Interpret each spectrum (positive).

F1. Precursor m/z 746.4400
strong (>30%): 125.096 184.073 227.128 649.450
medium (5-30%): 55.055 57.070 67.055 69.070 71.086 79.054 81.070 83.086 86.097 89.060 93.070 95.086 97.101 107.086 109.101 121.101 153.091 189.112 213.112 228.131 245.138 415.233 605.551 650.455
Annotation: Low-mass fragments fit 109.101 C8H13+, 107.086 C8H11+, 97.101 C7H13+, 95.086 C7H11+, 93.070 C7H9+, 89.060 C4H9O2+, 86.097 C5H12N+, 83.086 C6H11+, 81.070 C6H9+, 79.054 C6H7+, 71.086 C5H11+, 69.070 C5H9+, 67.055 C5H7+, 57.070 C4H9+, 55.055 C4H7+. Formula candidates: C48H60NO6+, score 0.12. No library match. Elutes at 315 s.

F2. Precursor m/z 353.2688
strong (>30%): 57.070 [C4H9+] 67.055 [C5H7+] 69.070 [C5H9+] 71.086 [C5H11+] 81.070 [C6H9+] 83.086 [C6H11+] 93.070 [C7H9+] 95.086 [C7H11+] 97.101 [C7H13+] 107.086 [C8H11+] 109.101 [C8H13+] 121.101 135.117 [C10H15+] 153.128 [C10H17O+] 353.270 [C21H37O4+ (precursor)]
medium (5-30%): 55.055 [C4H7+] 57.034 [C3H5O+] 79.054 [C6H7+] 97.065 [C6H9O+] 123.117 [C9H15+] 149.133 [C11H17+] 167.143 [C11H19O+ (loss of C10H18O3)] 183.138 [C11H19O2+ (loss of C10H18O2)] 184.073 [C9H12O4+•] 233.226 [C17H29+ (loss of C4H8O4)] 251.237 [C17H31O+ (loss of C4H6O3)] 261.222 [C18H29O+ (loss of C3H8O3)] 279.232 [C18H31O2+ (loss of C3H6O2)]
Annotation: A weak lead: MG 18:2;O, C21H38O5, [M+H-H2O]+. (p = 0.52). Elutes at 315 s.

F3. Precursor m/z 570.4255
strong (>30%): 227.201 [C14H27O2+]
medium (5-30%): 57.070 [C4H9+] 71.086 [C5H11+] 89.060 [C4H9O2+] 133.086 [C6H13O3+]
weak (<5%): 81.070 83.086 85.101 [C6H13+] 87.044 93.070 95.086 97.101 109.102 125.096 177.113 193.123 227.129 [C12H19O4+] 228.204
Annotation: [M+NH4]+ of C28H56O10; probably CCCCCCCCCCCC(=O)OCCOCCOCCOCCOCCOCCOCCOCCO or a near isomer. Likely class: Fatty Acyls. (p = 0.73). Elutes at 321 s.
Ranked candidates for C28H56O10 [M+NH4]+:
CCCCCCCCCCCC(=O)OCCOCCOCCOCCOCCOCCOCCOCCO, p=73%
none of these, p=27%

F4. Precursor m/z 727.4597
strong (>30%): 57.070 [C4H9+] 71.086 [C5H11+] 89.060 [C4H9O2+] 109.101 [C8H13+] 125.096 133.086 [C6H13O3+] 227.128 [C12H19O4+] 727.462 [C37H68NaO12+ (precursor)]
medium (5-30%): 55.055 [C4H7+] 67.055 [C5H7+] 69.070 [C5H9+] 81.070 [C6H9+] 83.086 [C6H11+] 85.101 [C6H13+] 87.044 [C4H7O2+] 93.070 [C7H9+] 95.086 [C7H11+] 97.101 [C7H13+] 107.086 [C8H11+] 121.101 123.081 133.101 [C10H13+] 177.113 [C8H17O4+] 189.113 [C9H17O4+] 213.112 [C11H17O4+] 245.138 [C12H21O5+] 447.349 [C28H47O4+] 467.374
Annotation: Likely formula C37H68O12 ([M+Na]+, ion C37H68NaO12+). Another ion of the same compound would help confirm this. (p = 0.71). Elutes at 321 s.

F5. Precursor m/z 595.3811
strong (>30%): 89.060 595.383 [C31H56NaO9+ (precursor)]
medium (5-30%): 57.070 [C4H9+] 71.086 [C5H11+] 85.101 [C6H13+] 87.044 [C4H7O2+] 95.086 [C7H11+] 109.101 [C8H13+] 133.086
weak (<5%): 69.070 [C5H9+] 73.065 [C4H9O+] 81.070 [C6H9+] 83.086 [C6H11+] 90.063 93.070 [C7H9+] 97.101 [C7H13+] 105.070 [C8H9+] 107.086 [C8H11+] 117.091 [C6H13O2+] 119.086 [C9H11+] 121.101 125.096 127.112 [C8H15O+] 133.101 [C10H13+] 177.112 389.285 407.293 [C28H39O2+ (loss of C3H17NaO7)] 447.348 [C28H47O4+ (loss of C3H9NaO5)]
Annotation: Likely formula C31H56O9 ([M+Na]+, ion C31H56NaO9+). Another ion of the same compound would help confirm this. (p = 0.70). Elutes at 323 s.

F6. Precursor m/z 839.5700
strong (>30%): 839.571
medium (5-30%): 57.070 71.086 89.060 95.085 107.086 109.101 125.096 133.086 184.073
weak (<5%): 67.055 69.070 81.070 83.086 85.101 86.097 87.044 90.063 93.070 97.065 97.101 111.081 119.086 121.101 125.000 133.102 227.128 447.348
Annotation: Low-mass fragments fit 133.102 C10H13+, 119.086 C9H11+, 109.101 C8H13+, 107.086 C8H11+, 97.101 C7H13+, 97.065 C6H9O+, 95.085 C7H11+, 93.070 C7H9+, 89.060 C4H9O2+, 87.044 C4H7O2+, 86.097 C5H12N+, 85.101 C6H13+, 83.086 C6H11+, 81.070 C6H9+, 71.086 C5H11+, 69.070 C5H9+, 67.055 C5H7+, 57.070 C4H9+. No formula scored well. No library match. Elutes at 329 s.

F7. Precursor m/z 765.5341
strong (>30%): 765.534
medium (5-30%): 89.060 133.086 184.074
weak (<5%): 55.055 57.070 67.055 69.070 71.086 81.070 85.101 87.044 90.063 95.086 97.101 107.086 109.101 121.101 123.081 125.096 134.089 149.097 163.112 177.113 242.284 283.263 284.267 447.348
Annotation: Low-mass fragments fit 149.097 C10H13O+, 109.101 C8H13+, 107.086 C8H11+, 97.101 C7H13+, 95.086 C7H11+, 89.060 C4H9O2+, 87.044 C4H7O2+, 85.101 C6H13+, 81.070 C6H9+, 71.086 C5H11+, 69.070 C5H9+, 67.055 C5H7+, 57.070 C4H9+, 55.055 C4H7+. No formula scored well. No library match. Elutes at 337 s.

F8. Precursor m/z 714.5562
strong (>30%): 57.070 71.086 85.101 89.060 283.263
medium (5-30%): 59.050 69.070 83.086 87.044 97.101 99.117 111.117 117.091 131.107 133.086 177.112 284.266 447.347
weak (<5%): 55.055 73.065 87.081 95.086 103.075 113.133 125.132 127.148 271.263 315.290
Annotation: Low-mass fragments fit 111.117 C8H15+, 99.117 C7H15+, 97.101 C7H13+, 89.060 C4H9O2+, 87.044 C4H7O2+, 85.101 C6H13+, 83.086 C6H11+, 71.086 C5H11+, 69.070 C5H9+, 59.050 C3H7O+, 57.070 C4H9+. No formula scored well. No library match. Elutes at 347 s.

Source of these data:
Organism: Homo sapiens
Mass spectrometer: Q Exactive
Preparation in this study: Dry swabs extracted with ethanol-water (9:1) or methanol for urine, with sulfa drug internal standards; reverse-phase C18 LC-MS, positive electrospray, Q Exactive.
This injection: extract: ethanol-water (9:1); material: oral cavity; method: C18 positive ESI, Q Exactive; clinical group: healthy
Project: Amerindians UrbanizationGradient
MassIVE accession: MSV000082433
